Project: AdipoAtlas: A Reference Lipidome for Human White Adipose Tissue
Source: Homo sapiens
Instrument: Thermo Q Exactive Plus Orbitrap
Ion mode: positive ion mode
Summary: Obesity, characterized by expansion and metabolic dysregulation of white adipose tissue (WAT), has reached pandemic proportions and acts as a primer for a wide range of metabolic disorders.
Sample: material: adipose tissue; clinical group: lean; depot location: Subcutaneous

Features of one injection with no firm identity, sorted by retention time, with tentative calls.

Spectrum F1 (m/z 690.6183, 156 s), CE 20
(59.050,100%) <C3H7O+>, (87.045,36%) <C4H7O2+>, (89.060,39%), (115.076,32%) <C6H11O2+>, (117.091,62%) <C6H13O2+>
(133.086,24%), (168.107,18%), (175.133,29%), (569.810,20%)
Annotation: Tentative composition C47H80NO2+. (p = 0.60).
Ranked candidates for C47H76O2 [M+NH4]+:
- CCC=CCC=CCC=CCC=CCCCCCC(=O)OC1CCC2(C)C(=CCC3C2CCC2(C)C(C(C)CCC(C)C(C)C)CCC32)C1, p=0.18
- SE 29:1/18:4, CCC=CCC=CCC=CCC=CCCCCC(=O)OC1CCC2(C)C(=CCC3C2CCC2(C)C(C(C)CCC(CC)C(C)C)CCC32)C1, p=0.08
- not listed, p=0.74

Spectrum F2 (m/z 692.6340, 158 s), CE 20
(59.050,79%) <C3H7O+>, (73.029,100%) <C3H5O2+>, (76.944,43%), (76.949,71%), (87.045,54%) <C4H7O2+>
(89.061,46%), (115.076,26%) <C6H11O2+>, (117.091,39%) <C6H13O2+>, (133.087,46%), (227.199,36%) <C14H27O2+>
Annotation: Tentative composition C47H82NO2+. (p = 0.60).
Ranked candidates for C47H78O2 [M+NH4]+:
- CCCCCC=CCC=CCC=CCC=CCCCC(=O)OC1CCC2(C)C(CCC3C2CCC2(C)C(C(C)CCCC(C)C)CCC32)C1, p=0.13
- CCCCCC=CCC=CCC=CCCCCC(=O)OC1CCC2(C)C(=CCC3C2CCC2(C)C(C(C)CCC(CC)C(C)C)CCC32)C1, p=0.05
- not listed, p=0.82

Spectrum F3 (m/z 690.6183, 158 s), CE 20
(59.050,100%) <C3H7O+>, (68.911,18%), (73.029,26%) <C3H5O2+>, (87.045,34%) <C4H7O2+>, (89.060,18%)
(117.091,46%) <C6H13O2+>, (171.138,29%) <C10H19O2+>, (175.133,41%), (545.544,18%), (598.619,21%)
Annotation: Tentative composition C47H80NO2+. (p = 0.60).
Ranked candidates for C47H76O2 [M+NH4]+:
- CCC=CCC=CCC=CCC=CCCCCCC(=O)OC1CCC2(C)C(=CCC3C2CCC2(C)C(C(C)CCC(C)C(C)C)CCC32)C1, p=0.18
- SE 29:1/18:4, CCC=CCC=CCC=CCC=CCCCCC(=O)OC1CCC2(C)C(=CCC3C2CCC2(C)C(C(C)CCC(CC)C(C)C)CCC32)C1, p=0.08
- not listed, p=0.74

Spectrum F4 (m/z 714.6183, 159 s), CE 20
(59.050,23%) <C3H7O+>, (71.101,100%), (71.105,24%), (89.060,18%), (117.092,23%) <C6H13O2+>
(133.086,16%), (185.198,8%), (283.263,51%) <C18H35O2+>, (413.307,10%), (502.197,8%)
Annotation: Tentative composition C47H81NNaO2+. Another ion of the same compound would help confirm this. (p = 0.55)

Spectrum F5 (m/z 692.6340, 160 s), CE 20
(59.050,100%) <C3H7O+>, (73.029,50%) <C3H5O2+>, (76.944,45%), (76.949,78%), (87.045,37%) <C4H7O2+>
(89.060,63%), (117.091,45%) <C6H13O2+>, (133.086,38%), (175.133,29%), (227.202,26%) <C14H27O2+>
Annotation: Tentative composition C47H82NO2+. (p = 0.60)

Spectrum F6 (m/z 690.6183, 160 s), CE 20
(59.050,100%) <C3H7O+>, (73.029,18%) <C3H5O2+>, (87.045,34%) <C4H7O2+>, (89.061,25%), (115.076,18%) <C6H11O2+>
(117.091,67%) <C6H13O2+>, (133.086,29%), (171.138,33%) <C10H19O2+>, (175.133,29%), (432.426,16%)
Annotation: Tentative composition C47H80NO2+. (p = 0.60).
Ranked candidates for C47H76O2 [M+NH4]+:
- CCC=CCC=CCC=CCC=CCCCCCC(=O)OC1CCC2(C)C(=CCC3C2CCC2(C)C(C(C)CCC(C)C(C)C)CCC32)C1, p=0.18
- SE 29:1/18:4, CCC=CCC=CCC=CCC=CCCCCC(=O)OC1CCC2(C)C(=CCC3C2CCC2(C)C(C(C)CCC(CC)C(C)C)CCC32)C1, p=0.08
- not listed, p=0.74

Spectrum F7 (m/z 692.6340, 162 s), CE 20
(59.050,85%) <C3H7O+>, (73.029,63%) <C3H5O2+>, (76.944,37%), (76.949,100%), (87.045,48%) <C4H7O2+>
(89.061,52%), (117.091,60%) <C6H13O2+>, (133.087,71%), (175.134,34%), (227.201,34%) <C14H27O2+>
Annotation: Tentative composition C47H82NO2+. (p = 0.60)

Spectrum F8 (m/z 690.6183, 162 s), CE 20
(59.050,100%) <C3H7O+>, (86.911,19%), (87.045,31%) <C4H7O2+>, (89.061,27%), (115.076,21%) <C6H11O2+>
(117.091,63%) <C6H13O2+>, (133.086,25%), (171.138,30%) <C10H19O2+>, (233.177,23%), (378.268,19%)
Annotation: Tentative composition C47H80NO2+. (p = 0.60)

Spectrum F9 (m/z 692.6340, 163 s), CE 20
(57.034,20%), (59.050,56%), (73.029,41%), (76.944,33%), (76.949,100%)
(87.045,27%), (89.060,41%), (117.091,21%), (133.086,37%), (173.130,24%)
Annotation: Tentative composition C47H82NO2+.

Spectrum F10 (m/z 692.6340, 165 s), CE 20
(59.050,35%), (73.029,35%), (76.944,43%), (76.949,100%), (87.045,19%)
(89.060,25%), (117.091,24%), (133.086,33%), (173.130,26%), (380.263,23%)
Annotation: Tentative composition C47H82NO2+.

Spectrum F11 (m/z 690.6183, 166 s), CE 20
(59.050,100%) <C3H7O+>, (87.045,29%) <C4H7O2+>, (89.060,26%), (115.076,33%) <C6H11O2+>, (117.091,69%) <C6H13O2+>
(133.086,36%), (171.138,37%) <C10H19O2+>, (175.133,50%), (233.175,19%), (378.269,33%)
Annotation: Tentative composition C47H80NO2+. (p = 0.60).
Ranked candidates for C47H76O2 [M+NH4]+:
- CCC=CCC=CCC=CCC=CCCCCCC(=O)OC1CCC2(C)C(=CCC3C2CCC2(C)C(C(C)CCC(C)C(C)C)CCC32)C1, p=0.19
- SE 29:1/18:4, CCC=CCC=CCC=CCC=CCCCCC(=O)OC1CCC2(C)C(=CCC3C2CCC2(C)C(C(C)CCC(CC)C(C)C)CCC32)C1, p=0.08
- not listed, p=0.73

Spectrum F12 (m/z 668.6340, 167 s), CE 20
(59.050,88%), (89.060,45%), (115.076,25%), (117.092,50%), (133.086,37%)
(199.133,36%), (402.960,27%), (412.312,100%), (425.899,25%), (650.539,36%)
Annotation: Tentative composition C45H82NO2+. Much of the strong signal is not assigned to this ion.

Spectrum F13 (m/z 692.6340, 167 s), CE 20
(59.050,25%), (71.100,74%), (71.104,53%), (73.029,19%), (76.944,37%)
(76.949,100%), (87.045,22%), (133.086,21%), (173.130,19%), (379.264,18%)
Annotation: Tentative composition C47H82NO2+.

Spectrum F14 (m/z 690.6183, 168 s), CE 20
(59.050,100%) <C3H7O+>, (87.045,24%) <C4H7O2+>, (89.060,22%), (115.076,25%) <C6H11O2+>, (117.091,71%) <C6H13O2+>
(133.086,32%), (171.137,42%) <C10H19O2+>, (175.132,21%), (233.175,39%), (378.266,60%)
Annotation: Tentative composition C47H80NO2+. (p = 0.60).
Ranked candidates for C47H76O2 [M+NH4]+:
- CCC=CCC=CCC=CCC=CCCCCCC(=O)OC1CCC2(C)C(=CCC3C2CCC2(C)C(C(C)CCC(C)C(C)C)CCC32)C1, p=0.18
- SE 29:1/18:4, CCC=CCC=CCC=CCC=CCCCCC(=O)OC1CCC2(C)C(=CCC3C2CCC2(C)C(C(C)CCC(CC)C(C)C)CCC32)C1, p=0.08
- not listed, p=0.74

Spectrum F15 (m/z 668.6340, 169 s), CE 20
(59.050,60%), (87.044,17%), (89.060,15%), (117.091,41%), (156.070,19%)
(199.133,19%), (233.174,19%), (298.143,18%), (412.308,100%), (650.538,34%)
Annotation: Tentative composition C45H82NO2+. Much of the strong signal is not assigned to this ion.

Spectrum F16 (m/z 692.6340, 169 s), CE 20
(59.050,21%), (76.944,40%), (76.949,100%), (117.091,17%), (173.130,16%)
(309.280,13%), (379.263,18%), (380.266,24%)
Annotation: Tentative composition C47H82NO2+.

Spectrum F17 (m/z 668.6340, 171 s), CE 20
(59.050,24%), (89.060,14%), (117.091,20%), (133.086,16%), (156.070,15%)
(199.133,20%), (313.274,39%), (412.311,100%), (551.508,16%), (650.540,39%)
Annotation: Tentative composition C45H82NO2+. Much of the strong signal is not assigned to this ion.

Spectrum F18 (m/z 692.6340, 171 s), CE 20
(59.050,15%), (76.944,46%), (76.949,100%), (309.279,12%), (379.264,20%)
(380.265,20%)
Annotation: Tentative composition C47H82NO2+.

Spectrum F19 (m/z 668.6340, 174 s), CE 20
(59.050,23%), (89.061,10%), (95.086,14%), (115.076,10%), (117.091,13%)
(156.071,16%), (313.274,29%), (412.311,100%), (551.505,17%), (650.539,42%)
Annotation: Tentative composition C45H82NO2+. Much of the strong signal is not assigned to this ion.

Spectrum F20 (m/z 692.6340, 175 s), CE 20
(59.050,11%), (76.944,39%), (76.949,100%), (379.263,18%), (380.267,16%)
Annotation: Tentative composition C47H82NO2+.

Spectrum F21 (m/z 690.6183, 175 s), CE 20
(59.050,97%) <C3H7O+>, (87.045,26%) <C4H7O2+>, (117.092,59%) <C6H13O2+>, (133.086,27%), (175.133,42%)
(233.176,27%), (378.267,100%)
Annotation: Tentative composition C47H80NO2+. (p = 0.60)

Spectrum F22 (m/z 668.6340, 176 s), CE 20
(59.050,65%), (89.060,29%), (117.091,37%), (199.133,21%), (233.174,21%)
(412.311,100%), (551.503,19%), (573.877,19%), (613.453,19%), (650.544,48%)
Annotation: Tentative composition C45H82NO2+. Much of the strong signal is not assigned to this ion.

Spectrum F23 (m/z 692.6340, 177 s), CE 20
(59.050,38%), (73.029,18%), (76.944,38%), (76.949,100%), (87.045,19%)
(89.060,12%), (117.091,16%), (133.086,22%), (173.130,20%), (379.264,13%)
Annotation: Tentative composition C47H82NO2+.

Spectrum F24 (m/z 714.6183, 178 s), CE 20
(59.050,13%) <C3H7O+>, (117.092,8%) <C6H13O2+>, (157.067,12%), (227.201,7%) <C14H27O2+>, (313.274,19%)
(341.305,18%), (413.307,100%), (441.339,92%), (579.535,26%), (679.570,79%)
Annotation: Tentative composition C47H81NNaO2+. Another ion of the same compound would help confirm this. (p = 0.63)

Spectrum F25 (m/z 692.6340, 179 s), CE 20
(59.050,100%) <C3H7O+>, (73.029,49%) <C3H5O2+>, (76.949,65%), (87.045,31%) <C4H7O2+>, (89.060,45%)
(117.091,50%) <C6H13O2+>, (133.086,56%), (177.112,31%), (227.200,34%) <C14H27O2+>, (379.261,27%) <C26H35O2+>
Annotation: Tentative composition C47H82NO2+. (p = 0.60).
Ranked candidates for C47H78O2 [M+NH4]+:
- CCCCCC=CCC=CCC=CCC=CCCCC(=O)OC1CCC2(C)C(CCC3C2CCC2(C)C(C(C)CCCC(C)C)CCC32)C1, p=0.13
- CCCCCC=CCC=CCC=CCCCCC(=O)OC1CCC2(C)C(=CCC3C2CCC2(C)C(C(C)CCC(CC)C(C)C)CCC32)C1, p=0.05
- not listed, p=0.82

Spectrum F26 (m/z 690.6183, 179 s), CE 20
(57.035,19%) <C3H5O+>, (59.050,100%) <C3H7O+>, (87.045,28%) <C4H7O2+>, (89.060,21%), (115.076,18%) <C6H11O2+>
(117.091,64%) <C6H13O2+>, (133.086,27%), (171.138,36%) <C10H19O2+>, (175.133,33%), (177.112,19%)
Annotation: Tentative composition C47H80NO2+. (p = 0.60).
Ranked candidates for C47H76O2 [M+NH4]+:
- CCC=CCC=CCC=CCC=CCCCCCC(=O)OC1CCC2(C)C(=CCC3C2CCC2(C)C(C(C)CCC(C)C(C)C)CCC32)C1, p=0.18
- SE 29:1/18:4, CCC=CCC=CCC=CCC=CCCCCC(=O)OC1CCC2(C)C(=CCC3C2CCC2(C)C(C(C)CCC(CC)C(C)C)CCC32)C1, p=0.08
- not listed, p=0.74

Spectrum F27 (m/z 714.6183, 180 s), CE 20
(59.050,49%) <C3H7O+>, (89.060,13%), (117.091,28%) <C6H13O2+>, (157.067,14%), (313.276,27%)
(341.306,18%), (413.307,100%), (441.338,99%), (579.535,38%), (679.569,85%)
Annotation: Tentative composition C47H81NNaO2+. Another ion of the same compound would help confirm this. (p = 0.50)

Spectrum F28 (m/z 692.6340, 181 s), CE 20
(59.050,100%) <C3H7O+>, (73.029,50%) <C3H5O2+>, (87.045,61%) <C4H7O2+>, (117.091,55%) <C6H13O2+>, (133.086,42%)
(177.113,22%), (227.203,20%) <C14H27O2+>, (350.035,21%), (420.189,20%), (672.893,23%)
Annotation: Tentative composition C47H82NO2+. This scan alone may not settle the call. (p = 0.68)

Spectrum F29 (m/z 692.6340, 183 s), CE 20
(57.034,29%) <C3H5O+>, (59.050,100%) <C3H7O+>, (73.029,65%) <C3H5O2+>, (87.045,39%) <C4H7O2+>, (89.061,50%)
(117.091,96%) <C6H13O2+>, (133.086,52%), (233.177,25%), (283.261,24%) <C18H35O2+>, (296.317,24%)
Annotation: Tentative composition C47H82NO2+. (p = 0.56)

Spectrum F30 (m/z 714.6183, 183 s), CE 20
(59.050,100%) <C3H7O+>, (101.060,30%) <C5H9O2+>, (117.091,85%) <C6H13O2+>, (133.086,28%), (175.133,35%)
(233.175,32%), (413.310,38%), (441.339,56%), (602.517,21%), (679.574,30%)
Annotation: Tentative composition C47H81NNaO2+. Another ion of the same compound would help confirm this. (p = 0.61)

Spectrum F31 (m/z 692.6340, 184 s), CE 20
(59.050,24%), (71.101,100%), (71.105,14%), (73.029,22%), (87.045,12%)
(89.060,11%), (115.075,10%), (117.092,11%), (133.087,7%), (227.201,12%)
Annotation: Tentative composition C47H82NO2+. This scan alone may not settle the call. Much of the strong signal is not assigned to this ion.

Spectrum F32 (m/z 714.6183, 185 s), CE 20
(59.050,100%) <C3H7O+>, (101.061,21%) <C5H9O2+>, (115.076,21%) <C6H11O2+>, (117.091,64%) <C6H13O2+>, (133.085,19%)
(175.133,35%), (227.202,27%) <C14H27O2+>, (233.176,22%), (413.308,38%), (441.338,36%)
Annotation: Tentative composition C47H81NNaO2+. Another ion of the same compound would help confirm this. (p = 0.55)

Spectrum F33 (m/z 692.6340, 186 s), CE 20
(59.050,100%) <C3H7O+>, (73.029,57%) <C3H5O2+>, (87.045,74%) <C4H7O2+>, (89.061,39%), (117.091,52%) <C6H13O2+>
(133.086,42%), (175.133,25%), (227.201,36%) <C14H27O2+>, (277.216,37%) <C18H29O2+>, (308.312,23%)
Annotation: Tentative composition C47H82NO2+. (p = 0.56).
Ranked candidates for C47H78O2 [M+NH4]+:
- CCCCCC=CCC=CCC=CCCCCC(=O)OC1CCC2(C)C(=CCC3C2CCC2(C)C(C(C)CCC(CC)C(C)C)CCC32)C1, p=0.06
- CCCCCC=CCC=CCC=CCC=CCCCC(=O)OC1CCC2(C)C(CCC3C2CCC2(C)C(C(C)CCCC(C)C)CCC32)C1, p=0.05
- not listed, p=0.89

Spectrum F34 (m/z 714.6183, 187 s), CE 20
(59.050,100%) <C3H7O+>, (89.061,21%), (101.060,25%) <C5H9O2+>, (117.092,71%) <C6H13O2+>, (168.108,18%)
(175.133,30%), (227.201,37%) <C14H27O2+>, (233.175,28%), (413.308,19%), (679.575,23%)
Annotation: Tentative composition C47H81NNaO2+. Another ion of the same compound would help confirm this. (p = 0.61)
